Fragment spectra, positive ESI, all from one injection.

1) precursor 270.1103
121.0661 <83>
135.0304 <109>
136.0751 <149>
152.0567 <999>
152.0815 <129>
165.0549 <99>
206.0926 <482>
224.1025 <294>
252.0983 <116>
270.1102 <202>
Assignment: Mass differences fit H2O to 252.0983. Retention time: 1.0 min.

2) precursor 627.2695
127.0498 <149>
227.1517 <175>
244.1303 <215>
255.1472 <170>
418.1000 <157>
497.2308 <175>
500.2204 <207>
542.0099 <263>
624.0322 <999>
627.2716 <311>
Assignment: Low-mass fragments fit 127.0498 C5H7N2O2+. Retention time: 1.4 min.

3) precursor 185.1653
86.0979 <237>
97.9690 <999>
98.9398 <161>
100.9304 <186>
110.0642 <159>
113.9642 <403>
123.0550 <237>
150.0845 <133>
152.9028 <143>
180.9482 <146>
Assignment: Best ion formula, uncertain: C10H21N2O+. May be an in-source fragment. Some main peaks are unassigned, so the spectrum may be mixed. Retention time: 1.7 min.

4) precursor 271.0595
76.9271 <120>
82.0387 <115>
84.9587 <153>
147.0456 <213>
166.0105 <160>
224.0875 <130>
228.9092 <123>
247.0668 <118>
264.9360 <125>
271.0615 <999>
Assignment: Unknown. Retention time: 3.9 min.

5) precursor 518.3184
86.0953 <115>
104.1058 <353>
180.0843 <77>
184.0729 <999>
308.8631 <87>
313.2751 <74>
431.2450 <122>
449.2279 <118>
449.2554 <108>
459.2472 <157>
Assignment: Best ion formula, uncertain: C24H50NNaO7P+. This scan alone may not settle the call. Retention time: 6.1 min.

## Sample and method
Organism: Treponema denticola
Mass spectrometer: maXis
Run details: strain: Treponema denticola AL_2; material: bacterial culture; medium: fecal culture medium with bile salts; time: 72 h anaerobic incubation; method: polar C18 reverse phase, positive ESI, maXis Q-ToF; extract: methanol
Data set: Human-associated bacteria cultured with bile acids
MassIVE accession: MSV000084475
